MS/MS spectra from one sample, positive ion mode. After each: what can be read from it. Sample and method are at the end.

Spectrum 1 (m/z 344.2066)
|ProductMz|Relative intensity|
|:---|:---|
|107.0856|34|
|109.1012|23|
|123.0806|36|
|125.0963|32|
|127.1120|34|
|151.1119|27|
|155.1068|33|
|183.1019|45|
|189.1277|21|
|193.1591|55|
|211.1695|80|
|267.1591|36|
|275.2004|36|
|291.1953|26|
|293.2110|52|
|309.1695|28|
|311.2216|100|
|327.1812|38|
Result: C17H30NO6+; most likely C17H26O6 as [M+NH4]+. No structure assigned. RT = 3.6 min.
Assigned peaks: 327.1812 C17H27O6+ loss of NH3 | 309.1695 C17H25O5+ loss of H2O + NH3 | 267.1591 C15H23O4+ loss of C2H7NO2 | 211.1695 C13H23O2+ | 193.1591 C13H21O+ | 189.1277 C13H17O+ | 183.1019 C10H15O3+ | 155.1068 C9H15O2+ | 151.1119 C10H15O+ | 127.1120 C8H15O+ | 125.0963 C8H13O+ | 123.0806 C8H11O+ | 109.1012 C8H13+ | 107.0856 C8H11+

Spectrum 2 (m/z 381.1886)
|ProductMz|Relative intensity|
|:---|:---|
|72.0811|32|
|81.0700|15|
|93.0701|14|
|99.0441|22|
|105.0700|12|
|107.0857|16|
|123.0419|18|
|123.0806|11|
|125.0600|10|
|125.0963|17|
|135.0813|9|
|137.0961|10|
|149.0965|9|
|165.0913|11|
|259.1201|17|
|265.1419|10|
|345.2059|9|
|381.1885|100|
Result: C18H30NaO7+; most likely C18H30O7 as [M+Na]+. No structure assigned. This ion alone may not settle the call. RT = 3.6 min.
Assigned peaks: 381.1885 C18H30NaO7+ (precursor) | 265.1419 C13H22NaO4+ | 165.0913 C10H13O2+ | 149.0965 C10H13O+ | 137.0961 C9H13O+ | 135.0813 C9H11O+ | 125.0963 C8H13O+ | 125.0600 C7H9O2+ | 123.0806 C8H11O+ | 123.0419 C5H8NaO2+ | 107.0857 C8H11+ | 105.0700 C8H9+ | 99.0441 C5H7O2+ | 93.0701 C7H9+ | 81.0700 C6H9+

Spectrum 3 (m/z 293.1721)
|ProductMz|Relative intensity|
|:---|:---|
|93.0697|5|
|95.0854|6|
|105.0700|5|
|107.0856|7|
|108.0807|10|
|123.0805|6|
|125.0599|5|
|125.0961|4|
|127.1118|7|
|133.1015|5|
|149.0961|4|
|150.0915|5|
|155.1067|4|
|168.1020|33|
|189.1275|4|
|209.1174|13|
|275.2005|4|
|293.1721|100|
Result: C15H26NaO4+; most likely C15H26O4 as [M+Na]+. No structure assigned. This ion alone may not settle the call. RT = 3.6 min.
Assigned peaks: 293.1721 C15H26NaO4+ (precursor) | 209.1174 C12H17O3+ loss of C3H9NaO | 189.1275 C13H17O+ | 155.1067 C9H15O2+ | 149.0961 C10H13O+ | 133.1015 C10H13+ | 127.1118 C8H15O+ | 125.0961 C8H13O+ | 125.0599 C7H9O2+ | 123.0805 C8H11O+ | 107.0856 C8H11+ | 105.0700 C8H9+ | 95.0854 C7H11+ | 93.0697 C7H9+

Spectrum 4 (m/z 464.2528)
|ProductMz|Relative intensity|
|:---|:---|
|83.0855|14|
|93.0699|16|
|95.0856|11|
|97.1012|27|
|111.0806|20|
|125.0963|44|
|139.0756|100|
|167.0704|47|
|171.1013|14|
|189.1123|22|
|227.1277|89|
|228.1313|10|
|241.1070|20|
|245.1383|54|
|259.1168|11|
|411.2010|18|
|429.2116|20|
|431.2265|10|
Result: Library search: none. Formula: undetermined. By mass alone: 171.1013 C9H15O3+, 167.0704 C9H11O3+, 139.0756 C8H11O2+, 125.0963 C8H13O+, 111.0806 C7H11O+, 97.1012 C7H13+, 95.0856 C7H11+, 93.0699 C7H9+, 83.0855 C6H11+. RT = 3.6 min

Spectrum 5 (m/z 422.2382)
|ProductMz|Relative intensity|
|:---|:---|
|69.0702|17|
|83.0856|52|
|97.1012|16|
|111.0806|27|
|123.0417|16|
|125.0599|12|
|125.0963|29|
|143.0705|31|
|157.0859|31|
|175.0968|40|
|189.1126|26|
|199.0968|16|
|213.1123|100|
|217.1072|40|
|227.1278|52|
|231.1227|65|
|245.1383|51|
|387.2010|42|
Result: Tentative composition C19H36NO9+. RT = 3.6 min.
Assigned peaks: 387.2010 C19H31O8+ loss of H2O + NH3 | 245.1383 C12H21O5+ | 231.1227 C11H19O5+ | 227.1278 C12H19O4+ | 217.1072 C10H17O5+ | 213.1123 C11H17O4+ | 199.0968 C10H15O4+ | 189.1126 C9H17O4+ | 175.0968 C8H15O4+ | 157.0859 C8H13O3+ | 143.0705 C7H11O3+ | 125.0963 C8H13O+ | 125.0599 C7H9O2+ | 111.0806 C7H11O+ | 97.1012 C7H13+ | 83.0856 C6H11+ | 69.0702 C5H9+

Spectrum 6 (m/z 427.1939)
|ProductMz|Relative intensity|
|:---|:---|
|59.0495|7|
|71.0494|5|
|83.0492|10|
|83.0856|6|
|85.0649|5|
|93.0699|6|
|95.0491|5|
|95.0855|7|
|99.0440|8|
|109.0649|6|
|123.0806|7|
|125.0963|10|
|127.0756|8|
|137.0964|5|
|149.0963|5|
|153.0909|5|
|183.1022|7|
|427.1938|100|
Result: C19H32NaO9+; most likely C19H32O9 as [M+Na]+. No structure assigned. This scan alone may not settle the call. RT = 3.6 min.
Assigned peaks: 427.1938 C19H32NaO9+ (precursor) | 183.1022 C10H15O3+ | 153.0909 C9H13O2+ | 149.0963 C10H13O+ | 137.0964 C9H13O+ | 127.0756 C7H11O2+ | 125.0963 C8H13O+ | 123.0806 C8H11O+ | 109.0649 C7H9O+ | 99.0440 C5H7O2+ | 95.0855 C7H11+ | 95.0491 C6H7O+ | 93.0699 C7H9+ | 85.0649 C5H9O+ | 83.0856 C6H11+ | 83.0492 C5H7O+ | 71.0494 C4H7O+ | 59.0495 C3H7O+

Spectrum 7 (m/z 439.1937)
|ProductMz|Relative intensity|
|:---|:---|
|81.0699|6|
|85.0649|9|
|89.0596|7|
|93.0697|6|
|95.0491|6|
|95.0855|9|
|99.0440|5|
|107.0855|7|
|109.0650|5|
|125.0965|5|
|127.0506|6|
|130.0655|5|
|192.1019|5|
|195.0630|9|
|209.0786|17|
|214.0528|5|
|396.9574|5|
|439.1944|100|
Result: C20H32NaO9+; most likely C20H32O9 as [M+Na]+. No structure assigned. This scan alone may not settle the call. RT = 3.6 min.
Assigned peaks: 439.1944 C20H32NaO9+ (precursor) | 209.0786 C9H14NaO4+ | 195.0630 C8H12NaO4+ | 125.0965 C8H13O+ | 109.0650 C7H9O+ | 107.0855 C8H11+ | 99.0440 C5H7O2+ | 95.0855 C7H11+ | 95.0491 C6H7O+ | 93.0697 C7H9+ | 89.0596 C4H9O2+ | 85.0649 C5H9O+ | 81.0699 C6H9+

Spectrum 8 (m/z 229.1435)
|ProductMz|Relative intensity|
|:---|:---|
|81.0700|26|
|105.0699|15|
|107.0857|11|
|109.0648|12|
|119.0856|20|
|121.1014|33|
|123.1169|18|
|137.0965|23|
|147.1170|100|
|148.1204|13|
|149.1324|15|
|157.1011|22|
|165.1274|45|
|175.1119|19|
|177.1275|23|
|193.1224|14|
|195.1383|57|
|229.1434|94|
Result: A weak lead: FA 12:2;O2, C12H20O4, [M+H]+. RT = 3.6 min.
Assigned peaks: 229.1434 C12H21O4+ (precursor) | 193.1224 C12H17O2+ loss of 2 H2O | 175.1119 C12H15O+ loss of 3 H2O | 165.1274 C11H17O+ loss of CH2O2 + H2O | 157.1011 C12H13+ loss of H8O4 | 149.1324 C11H17+ loss of CH4O4 | 147.1170 C11H15+ loss of CH6O4 | 137.0965 C9H13O+ loss of C3H8O3 | 123.1169 C9H15+ | 121.1014 C9H13+ | 119.0856 C9H11+ | 109.0648 C7H9O+ | 107.0857 C8H11+ | 105.0699 C8H9+ | 81.0700 C6H9+

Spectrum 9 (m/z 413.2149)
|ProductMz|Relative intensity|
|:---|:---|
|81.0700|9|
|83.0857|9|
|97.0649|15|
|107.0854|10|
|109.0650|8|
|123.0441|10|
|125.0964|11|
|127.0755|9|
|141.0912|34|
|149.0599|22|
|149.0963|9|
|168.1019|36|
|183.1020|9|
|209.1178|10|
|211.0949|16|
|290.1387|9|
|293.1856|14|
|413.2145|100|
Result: C19H34NaO8+; most likely C19H34O8 as [M+Na]+. No structure assigned. This scan alone may not settle the call. RT = 3.6 min.
Assigned peaks: 413.2145 C19H34NaO8+ (precursor) | 211.0949 C9H16NaO4+ | 209.1178 C12H17O3+ | 183.1020 C10H15O3+ | 149.0963 C10H13O+ | 149.0599 C9H9O2+ | 141.0912 C8H13O2+ | 127.0755 C7H11O2+ | 125.0964 C8H13O+ | 123.0441 C7H7O2+ | 109.0650 C7H9O+ | 107.0854 C8H11+ | 97.0649 C6H9O+ | 83.0857 C6H11+ | 81.0700 C6H9+

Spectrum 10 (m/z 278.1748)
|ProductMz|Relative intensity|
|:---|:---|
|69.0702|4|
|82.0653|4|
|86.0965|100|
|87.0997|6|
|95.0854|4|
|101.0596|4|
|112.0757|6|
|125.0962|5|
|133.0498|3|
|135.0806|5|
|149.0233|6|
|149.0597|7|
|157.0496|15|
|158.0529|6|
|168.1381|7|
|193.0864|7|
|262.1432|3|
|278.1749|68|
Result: Likely O=C(CCCCc1ccc(O)c(O)c1)N1CCCCC1 (C16H23NO3, [M+H]+). Likely class: Piperidines. RT = 3.7 min.
Assigned peaks: 278.1749 C16H24NO3+ (precursor) | 193.0864 C11H13O3+ (*C(=O)CCCCc1ccc(O)c(O)c1) | 168.1381 C10H18NO+ (*CCCCC(=O)N1CCCCC1) | 149.0597 C9H9O2+ | 149.0233 C8H5O3+ | 135.0806 C9H11O+ | 125.0962 C8H13O+ | 112.0757 C6H10NO+ (*C(=O)N1CCCCC1) | 101.0596 C5H9O2+ | 95.0854 C7H11+ | 86.0965 C5H12N+ (*N1CCCCC1) | 82.0653 C5H8N+ | 69.0702 C5H9+
Structure candidates for C16H23NO3 [M+H]+, most likely first: O=C(CCCCc1ccc(O)c(O)c1)N1CCCCC1, p=0.76 | other, p=0.24

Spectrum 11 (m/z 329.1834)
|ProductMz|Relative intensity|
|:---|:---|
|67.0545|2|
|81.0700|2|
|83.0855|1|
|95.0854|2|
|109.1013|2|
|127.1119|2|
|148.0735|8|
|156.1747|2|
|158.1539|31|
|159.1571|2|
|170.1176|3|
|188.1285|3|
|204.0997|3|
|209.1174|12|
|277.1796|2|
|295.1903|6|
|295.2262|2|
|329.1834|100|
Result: Tentative composition C17H26N2NaO3+. This scan alone may not settle the call. RT = 3.7 min.
Assigned peaks: 329.1834 C17H26N2NaO3+ (precursor) | 277.1796 C17H25O3+ loss of HN2Na | 209.1174 C12H17O3+ | 204.0997 C10H15NNaO2+ | 188.1285 C9H18NO3+ | 170.1176 C9H16NO2+ | 158.1539 C9H20NO+ | 156.1747 C10H22N+ | 148.0735 C7H11NNaO+ | 127.1119 C8H15O+ | 109.1013 C8H13+ | 95.0854 C7H11+ | 83.0855 C6H11+ | 81.0700 C6H9+ | 67.0545 C5H7+

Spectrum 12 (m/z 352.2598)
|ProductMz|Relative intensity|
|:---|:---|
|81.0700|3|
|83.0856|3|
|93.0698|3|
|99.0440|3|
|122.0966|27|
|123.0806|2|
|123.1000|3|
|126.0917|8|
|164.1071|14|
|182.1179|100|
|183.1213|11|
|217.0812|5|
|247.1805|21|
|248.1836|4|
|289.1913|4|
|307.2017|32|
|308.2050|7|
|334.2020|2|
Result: Tentative composition C19H34N3O3+. RT = 3.7 min.
Assigned peaks: 307.2017 C17H27N2O3+ loss of C2H7N | 289.1913 C17H25N2O2+ loss of C2H9NO | 247.1805 C15H23N2O+ | 182.1179 C10H16NO2+ | 164.1071 C10H14NO+ | 126.0917 C7H12NO+ | 122.0966 C8H12N+

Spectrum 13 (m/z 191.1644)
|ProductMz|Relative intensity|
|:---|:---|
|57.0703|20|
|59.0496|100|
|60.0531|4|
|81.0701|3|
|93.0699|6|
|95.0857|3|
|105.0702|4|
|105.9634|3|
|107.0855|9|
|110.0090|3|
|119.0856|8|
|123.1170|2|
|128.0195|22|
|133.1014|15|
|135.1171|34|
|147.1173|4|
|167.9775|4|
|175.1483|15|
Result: C10H23O3+; most likely C10H22O3 as [M+H]+. No structure assigned. Likely class: Organooxygen compounds. RT = 3.7 min.
Assigned peaks: 107.0855 C8H11+ loss of C2H12O3 | 93.0699 C7H9+ loss of C3H14O3 | 59.0496 C3H7O+ | 57.0703 C4H9+
Structure candidates for C10H22O3 [M+H]+, most likely first: 1-(1-butoxypropan-2-yloxy)propan-2-ol, CCCCOCC(C)OCC(C)O, p=0.17 | other, p=0.83

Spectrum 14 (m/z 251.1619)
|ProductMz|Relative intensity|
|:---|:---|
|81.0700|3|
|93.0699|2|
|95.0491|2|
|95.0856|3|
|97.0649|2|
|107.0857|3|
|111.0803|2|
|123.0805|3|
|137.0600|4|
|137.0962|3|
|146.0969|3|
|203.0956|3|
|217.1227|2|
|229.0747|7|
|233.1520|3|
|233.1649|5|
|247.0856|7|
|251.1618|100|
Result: Tentative composition C13H24NaO3+. RT = 3.7 min.
Assigned peaks: 251.1618 C13H24NaO3+ (precursor) | 233.1520 C13H22NaO2+ loss of H2O | 137.0962 C9H13O+ | 123.0805 C8H11O+ | 111.0803 C7H11O+ | 107.0857 C8H11+ | 97.0649 C6H9O+ | 95.0856 C7H11+ | 95.0491 C6H7O+ | 93.0699 C7H9+ | 81.0700 C6H9+

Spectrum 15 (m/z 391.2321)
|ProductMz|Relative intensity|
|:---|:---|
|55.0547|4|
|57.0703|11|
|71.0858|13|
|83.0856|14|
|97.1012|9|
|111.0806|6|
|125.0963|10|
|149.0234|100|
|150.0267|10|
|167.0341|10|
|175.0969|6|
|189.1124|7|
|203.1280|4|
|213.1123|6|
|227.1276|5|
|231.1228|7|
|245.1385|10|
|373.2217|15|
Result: Tentative composition C19H35O8+. RT = 3.7 min.
Assigned peaks: 373.2217 C19H33O7+ loss of H2O | 245.1385 C12H21O5+ | 231.1228 C11H19O5+ | 227.1276 C12H19O4+ | 213.1123 C11H17O4+ | 203.1280 C10H19O4+ | 189.1124 C9H17O4+ | 175.0969 C8H15O4+ | 167.0341 C8H7O4+ | 149.0234 C8H5O3+ | 125.0963 C8H13O+ | 111.0806 C7H11O+ | 97.1012 C7H13+ | 83.0856 C6H11+ | 71.0858 C5H11+ | 57.0703 C4H9+ | 55.0547 C4H7+

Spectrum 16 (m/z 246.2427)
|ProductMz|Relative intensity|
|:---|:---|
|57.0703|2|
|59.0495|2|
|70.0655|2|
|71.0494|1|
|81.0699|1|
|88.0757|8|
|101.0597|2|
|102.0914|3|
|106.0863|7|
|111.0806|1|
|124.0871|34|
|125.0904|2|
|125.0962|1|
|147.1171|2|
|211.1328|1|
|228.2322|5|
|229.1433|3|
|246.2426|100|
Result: Composition C14H32NO2+; not identified further. RT = 3.7 min

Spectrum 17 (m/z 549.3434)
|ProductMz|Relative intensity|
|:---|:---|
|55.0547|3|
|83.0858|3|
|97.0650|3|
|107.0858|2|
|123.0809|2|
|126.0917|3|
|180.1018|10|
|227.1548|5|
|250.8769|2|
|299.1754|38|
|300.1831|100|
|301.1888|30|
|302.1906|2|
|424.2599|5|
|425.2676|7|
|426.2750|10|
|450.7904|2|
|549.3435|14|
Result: C32H45N4O4+; most likely C32H44N4O4 as [M+H]+. No structure assigned. Likely class: Tetrapyrroles and derivatives. This scan alone may not settle the call. RT = 3.7 min.
Assigned peaks: 549.3435 C32H45N4O4+ (precursor) | 426.2750 C25H36N3O3+ | 424.2599 C25H34N3O3+ | 300.1831 C18H24N2O2+• | 299.1754 C18H23N2O2+ | 227.1548 C15H19N2+ | 180.1018 C10H14NO2+

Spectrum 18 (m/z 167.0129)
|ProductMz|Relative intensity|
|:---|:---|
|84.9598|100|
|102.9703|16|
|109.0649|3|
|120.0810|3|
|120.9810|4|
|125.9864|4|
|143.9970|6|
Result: Reads as inorganic or metal-containing ion. RT = 3.7 min

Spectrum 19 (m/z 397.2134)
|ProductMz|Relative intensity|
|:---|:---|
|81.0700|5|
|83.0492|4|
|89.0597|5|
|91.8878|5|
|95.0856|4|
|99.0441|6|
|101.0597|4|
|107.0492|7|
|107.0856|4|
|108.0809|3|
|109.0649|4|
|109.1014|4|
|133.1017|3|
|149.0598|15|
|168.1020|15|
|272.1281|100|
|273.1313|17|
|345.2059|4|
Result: Tentative composition C23H29N2O4+. This scan alone may not settle the call. RT = 3.7 min.
Assigned peaks: 272.1281 C16H18NO3+ | 168.1020 C9H14NO2+ | 149.0598 C9H9O2+ | 107.0856 C8H11+ | 107.0492 C7H7O+ | 101.0597 C5H9O2+ | 99.0441 C5H7O2+ | 81.0700 C6H9+

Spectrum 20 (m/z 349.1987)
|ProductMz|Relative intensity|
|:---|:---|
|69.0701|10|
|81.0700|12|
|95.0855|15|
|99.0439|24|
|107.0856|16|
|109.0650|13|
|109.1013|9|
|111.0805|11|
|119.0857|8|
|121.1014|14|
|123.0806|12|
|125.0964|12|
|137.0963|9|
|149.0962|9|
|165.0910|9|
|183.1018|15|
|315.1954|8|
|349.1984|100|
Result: Tentative composition C18H30NaO5+. This ion alone may not settle the call. RT = 3.8 min.
Assigned peaks: 349.1984 C18H30NaO5+ (precursor) | 183.1018 C10H15O3+ | 165.0910 C10H13O2+ | 149.0962 C10H13O+ | 137.0963 C9H13O+ | 125.0964 C8H13O+ | 123.0806 C8H11O+ | 121.1014 C9H13+ | 119.0857 C9H11+ | 111.0805 C7H11O+ | 109.1013 C8H13+ | 109.0650 C7H9O+ | 107.0856 C8H11+ | 99.0439 C5H7O2+ | 95.0855 C7H11+ | 81.0700 C6H9+ | 69.0701 C5H9+

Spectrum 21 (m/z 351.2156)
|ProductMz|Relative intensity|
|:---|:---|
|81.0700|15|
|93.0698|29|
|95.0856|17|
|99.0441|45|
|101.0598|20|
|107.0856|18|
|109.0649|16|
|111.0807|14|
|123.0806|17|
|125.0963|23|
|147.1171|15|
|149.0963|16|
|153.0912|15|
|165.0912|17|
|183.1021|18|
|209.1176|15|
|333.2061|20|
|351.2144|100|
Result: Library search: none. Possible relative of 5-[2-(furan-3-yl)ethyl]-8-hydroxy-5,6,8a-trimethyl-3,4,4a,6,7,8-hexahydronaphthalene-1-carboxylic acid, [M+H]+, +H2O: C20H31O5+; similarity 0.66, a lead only. Candidate ion formulas, none certain: C20H31O5+ 0.86. If C20H31O5+: fragments: 333.2061 C20H29O4+, 209.1176 C12H17O3+, 183.1021 C10H15O3+, 165.0912 C10H13O2+, 153.0912 C9H13O2+, 149.0963 C10H13O+, 147.1171 C11H15+, 125.0963 C8H13O+, 123.0806 C8H11O+, 111.0807 C7H11O+, 109.0649 C7H9O+, 107.0856 C8H11+, 101.0598 C5H9O2+, 99.0441 C5H7O2+, 95.0856 C7H11+, 93.0698 C7H9+, 81.0700 C6H9+. Neutral losses: H2O to 333.2061. RT = 3.8 min

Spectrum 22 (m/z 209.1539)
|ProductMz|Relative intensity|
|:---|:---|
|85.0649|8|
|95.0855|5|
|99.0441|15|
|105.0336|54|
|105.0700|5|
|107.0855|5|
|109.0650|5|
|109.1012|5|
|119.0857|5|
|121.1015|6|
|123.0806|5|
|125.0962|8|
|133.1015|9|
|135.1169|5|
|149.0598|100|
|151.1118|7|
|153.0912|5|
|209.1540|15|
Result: Tentative composition C13H21O2+. Much of the strong signal is not assigned to this ion. RT = 3.8 min

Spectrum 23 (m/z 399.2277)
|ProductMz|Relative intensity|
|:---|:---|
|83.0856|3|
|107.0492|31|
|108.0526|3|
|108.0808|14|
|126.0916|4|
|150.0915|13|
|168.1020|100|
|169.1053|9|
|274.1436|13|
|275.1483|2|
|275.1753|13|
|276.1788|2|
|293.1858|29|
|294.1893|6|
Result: C23H31N2O4+; most likely C23H30N2O4 as [M+H]+. No structure assigned. RT = 3.8 min.
Assigned peaks: 293.1858 C16H25N2O3+ | 275.1753 C16H23N2O2+ | 274.1436 C16H20NO3+ | 168.1020 C9H14NO2+ | 150.0915 C9H12NO+ | 108.0808 C7H10N+ | 107.0492 C7H7O+

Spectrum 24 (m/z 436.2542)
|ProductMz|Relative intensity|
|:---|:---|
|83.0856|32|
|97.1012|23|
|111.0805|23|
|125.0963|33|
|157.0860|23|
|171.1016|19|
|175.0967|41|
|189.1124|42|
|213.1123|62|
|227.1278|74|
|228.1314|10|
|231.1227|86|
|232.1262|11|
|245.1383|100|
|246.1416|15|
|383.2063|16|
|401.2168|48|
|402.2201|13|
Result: Tentative composition C20H38NO9+. RT = 3.8 min.
Assigned peaks: 401.2168 C20H33O8+ loss of H2O + NH3 | 383.2063 C20H31O7+ loss of 2 H2O + NH3 | 245.1383 C12H21O5+ | 231.1227 C11H19O5+ | 227.1278 C12H19O4+ | 213.1123 C11H17O4+ | 189.1124 C9H17O4+ | 175.0967 C8H15O4+ | 171.1016 C9H15O3+ | 157.0860 C8H13O3+ | 125.0963 C8H13O+ | 111.0805 C7H11O+ | 97.1012 C7H13+ | 83.0856 C6H11+

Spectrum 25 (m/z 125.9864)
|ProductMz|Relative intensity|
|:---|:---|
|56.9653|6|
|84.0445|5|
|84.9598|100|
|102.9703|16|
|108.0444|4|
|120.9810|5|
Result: Likely calcium adduct ion: CaC3H4NO2+. RT = 3.8 min

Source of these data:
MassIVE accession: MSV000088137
